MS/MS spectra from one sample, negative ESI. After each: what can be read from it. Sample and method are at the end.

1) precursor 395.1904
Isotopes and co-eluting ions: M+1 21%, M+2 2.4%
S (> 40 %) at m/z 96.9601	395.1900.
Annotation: Tentatively pregnenolone sulfate, CC(=O)C1CCC2C3CC=C4CC(OS(=O)(=O)O)CCC4(C)C3CCC12C (C21H32O5S, [M-H]-). This scan alone may not settle the call. Elutes at 11.8 min. Energy setting: 30.
Assigned peaks: m/z 96.9601 HO4S-; m/z 395.1900 C21H31O5S- (precursor)
Ranked candidates for C21H32O5S [M-H]-: 57% pregnenolone sulfate, CC(=O)C1CCC2C3CC=C4CC(OS(=O)(=O)O)CCC4(C)C3CCC12C; 43% other

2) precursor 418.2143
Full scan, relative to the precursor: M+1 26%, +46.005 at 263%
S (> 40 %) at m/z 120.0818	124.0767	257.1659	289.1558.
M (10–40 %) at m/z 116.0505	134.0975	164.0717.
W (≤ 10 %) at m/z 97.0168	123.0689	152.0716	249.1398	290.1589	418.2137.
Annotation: Ion C25H28N3O3-, likely [M-H]- of C25H29N3O3; structure open. Elutes at 11.9 min. Energy setting: 30.
Assigned peaks: m/z 116.0505 C8H6N-; m/z 120.0818 C8H10N-; m/z 124.0767 C7H10NO-; m/z 134.0975 C9H12N-; m/z 152.0716 C8H10NO2-; m/z 164.0717 C9H10NO2-; m/z 249.1398 C17H17N2- (loss of C8H11NO3); m/z 257.1659 C16H21N2O- (loss of C9H7NO2); m/z 289.1558 C16H21N2O3- (loss of C9H7N); m/z 418.2137 C25H28N3O3- (precursor)

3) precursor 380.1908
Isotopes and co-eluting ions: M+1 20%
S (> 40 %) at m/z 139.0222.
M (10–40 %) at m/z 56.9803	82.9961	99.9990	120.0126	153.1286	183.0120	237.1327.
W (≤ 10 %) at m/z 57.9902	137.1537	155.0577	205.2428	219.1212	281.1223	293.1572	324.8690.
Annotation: Formula candidates: C20H30NO4S- 0.80. If right, neutral C20H31NO4S, [M-H]-. Under C20H30NO4S-: fragment formulas: 293.1572 C17H25O2S-, 281.1223 C15H21O3S-, 237.1327 C14H21OS-, 219.1212 C14H19S-, 183.0120 C8H7O3S-, 153.1286 C10H17O-, 139.0222 C7H7OS-, 120.0126 C3H6NO2S-, 82.9961 C4H3S-, 56.9803 C2HS-. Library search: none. Elutes at 11.9 min. Energy setting: 30.

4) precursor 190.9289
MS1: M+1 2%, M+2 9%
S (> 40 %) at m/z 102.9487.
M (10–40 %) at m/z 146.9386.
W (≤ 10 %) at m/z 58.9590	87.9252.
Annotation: Reads as inorganic or metal-containing ion. Elutes at 11.9 min. Energy setting: 30.

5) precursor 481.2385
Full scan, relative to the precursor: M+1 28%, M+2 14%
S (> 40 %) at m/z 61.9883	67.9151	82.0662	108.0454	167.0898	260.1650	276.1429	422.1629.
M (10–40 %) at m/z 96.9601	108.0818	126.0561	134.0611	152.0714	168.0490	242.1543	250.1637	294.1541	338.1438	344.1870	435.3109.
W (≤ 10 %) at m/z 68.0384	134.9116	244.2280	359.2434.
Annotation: No formula scored well. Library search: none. Elutes at 11.9 min. Energy setting: 30.

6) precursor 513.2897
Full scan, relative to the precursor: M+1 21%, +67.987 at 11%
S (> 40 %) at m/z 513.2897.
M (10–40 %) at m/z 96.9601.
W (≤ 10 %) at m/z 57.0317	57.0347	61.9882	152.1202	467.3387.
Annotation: Tentative composition C27H45O7S-. Another ion of the same compound would help confirm this. Elutes at 11.9 min. Energy setting: 30.
Assigned peaks: m/z 57.0347 C3H5O-; m/z 96.9601 HO4S-; m/z 513.2897 C27H45O7S- (precursor)

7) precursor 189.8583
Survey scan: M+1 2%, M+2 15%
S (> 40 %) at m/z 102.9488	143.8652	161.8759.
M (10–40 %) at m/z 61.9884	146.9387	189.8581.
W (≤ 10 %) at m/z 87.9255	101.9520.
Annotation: Reads as inorganic or metal-containing ion. Elutes at 11.9 min. Energy setting: 30.

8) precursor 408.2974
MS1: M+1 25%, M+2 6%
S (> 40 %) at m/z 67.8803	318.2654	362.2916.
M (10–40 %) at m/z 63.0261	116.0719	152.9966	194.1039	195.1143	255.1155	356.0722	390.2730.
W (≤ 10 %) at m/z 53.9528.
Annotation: Tentative composition C20H42NO7-. This scan alone may not settle the call. Elutes at 11.9 min. Energy setting: 30.
Assigned peaks: m/z 116.0719 C5H10NO2-; m/z 194.1039 C7H16NO5-; m/z 318.2654 C17H36NO4- (loss of C3H6O3); m/z 362.2916 C19H40NO5- (loss of CH2O2)

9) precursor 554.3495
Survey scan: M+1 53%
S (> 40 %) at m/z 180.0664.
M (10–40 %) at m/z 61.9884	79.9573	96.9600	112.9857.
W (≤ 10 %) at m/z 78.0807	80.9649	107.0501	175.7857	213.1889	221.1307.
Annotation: Tentative composition C33H48NO6-. Elutes at 11.9 min. Energy setting: 30.
Assigned peaks: m/z 107.0501 C7H7O-; m/z 180.0664 C9H10NO3-

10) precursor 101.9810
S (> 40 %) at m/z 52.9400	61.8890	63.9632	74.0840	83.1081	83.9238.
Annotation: Reads as inorganic or metal-containing ion. Elutes at 11.9 min. Energy setting: 30.

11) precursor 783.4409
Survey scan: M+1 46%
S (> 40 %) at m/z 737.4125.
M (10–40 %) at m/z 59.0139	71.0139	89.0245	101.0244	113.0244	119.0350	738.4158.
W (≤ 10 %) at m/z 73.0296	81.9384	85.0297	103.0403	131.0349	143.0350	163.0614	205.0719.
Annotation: No formula scored well. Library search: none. Elutes at 11.9 min. Energy setting: 30.

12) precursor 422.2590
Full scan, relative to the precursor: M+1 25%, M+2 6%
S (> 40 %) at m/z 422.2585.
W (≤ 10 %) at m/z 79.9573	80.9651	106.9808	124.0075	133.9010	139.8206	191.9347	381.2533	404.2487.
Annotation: Ion C20H40NO6S-, likely [M-H]- of C20H41NO6S; structure open. Elutes at 11.9 min. Energy setting: 30.
Assigned peaks: m/z 80.9651 HO3S-; m/z 106.9808 C2H3O3S-; m/z 124.0075 C2H6NO3S-; m/z 404.2487 C20H38NO5S- (loss of H2O); m/z 422.2585 C20H40NO6S- (precursor)

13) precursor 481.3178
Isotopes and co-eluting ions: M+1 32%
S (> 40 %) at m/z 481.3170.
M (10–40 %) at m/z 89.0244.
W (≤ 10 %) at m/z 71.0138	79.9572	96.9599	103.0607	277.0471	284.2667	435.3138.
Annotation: Tentative composition C27H45O7-. This scan alone may not settle the call. Elutes at 12.0 min. Energy setting: 30.
Assigned peaks: m/z 71.0138 C3H3O2-; m/z 89.0244 C3H5O3-; m/z 481.3170 C27H45O7- (precursor)

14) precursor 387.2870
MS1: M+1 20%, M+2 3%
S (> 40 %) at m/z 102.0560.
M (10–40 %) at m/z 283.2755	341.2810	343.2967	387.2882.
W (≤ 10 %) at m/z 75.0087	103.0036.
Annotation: Tentative composition C20H39N2O5-. Elutes at 12.0 min. Energy setting: 30.
Assigned peaks: m/z 75.0087 C2H3O3-; m/z 102.0560 C4H8NO2-; m/z 103.0036 C3H3O4-; m/z 283.2755 C17H35N2O- (loss of C3H4O4); m/z 341.2810 C19H37N2O3- (loss of CH2O2); m/z 343.2967 C19H39N2O3- (loss of CO2); m/z 387.2882 C20H39N2O5- (precursor)

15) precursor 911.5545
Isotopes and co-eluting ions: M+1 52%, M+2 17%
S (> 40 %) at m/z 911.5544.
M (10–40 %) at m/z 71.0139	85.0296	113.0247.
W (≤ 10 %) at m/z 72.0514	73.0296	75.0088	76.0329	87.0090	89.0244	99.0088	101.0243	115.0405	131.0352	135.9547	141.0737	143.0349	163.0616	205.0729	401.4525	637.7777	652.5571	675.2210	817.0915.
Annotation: No formula scored well. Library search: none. Elutes at 12.0 min. Energy setting: 30.

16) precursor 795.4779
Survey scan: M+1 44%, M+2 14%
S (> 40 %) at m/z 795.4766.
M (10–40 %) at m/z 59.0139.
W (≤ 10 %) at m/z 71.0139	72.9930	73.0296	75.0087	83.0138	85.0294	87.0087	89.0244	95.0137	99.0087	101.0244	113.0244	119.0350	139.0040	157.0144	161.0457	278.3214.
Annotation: No formula scored well. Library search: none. Elutes at 12.0 min. Energy setting: 30.

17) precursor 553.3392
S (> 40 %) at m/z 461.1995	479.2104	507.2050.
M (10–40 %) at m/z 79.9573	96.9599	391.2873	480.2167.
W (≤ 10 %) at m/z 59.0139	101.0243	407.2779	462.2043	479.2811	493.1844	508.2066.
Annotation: No formula scored well. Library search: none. The spectrum may be mixed. Elutes at 12.0 min. Energy setting: 30.

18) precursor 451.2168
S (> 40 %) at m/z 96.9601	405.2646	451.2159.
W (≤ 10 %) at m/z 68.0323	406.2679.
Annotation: Ion C24H35O6S-, likely [M-H]- of C24H36O6S; structure open. The spectrum may be mixed. Elutes at 12.0 min. Energy setting: 30.

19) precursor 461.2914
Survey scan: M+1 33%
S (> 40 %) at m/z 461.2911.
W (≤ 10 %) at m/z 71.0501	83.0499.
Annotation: Tentative composition C27H41O6-. This scan alone may not settle the call. Elutes at 12.0 min. Energy setting: 30.
Assigned peaks: m/z 71.0501 C4H7O-; m/z 83.0499 C5H7O-; m/z 461.2911 C27H41O6- (precursor)

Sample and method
Acquired on: Thermo Scientific Q Exactive Plus
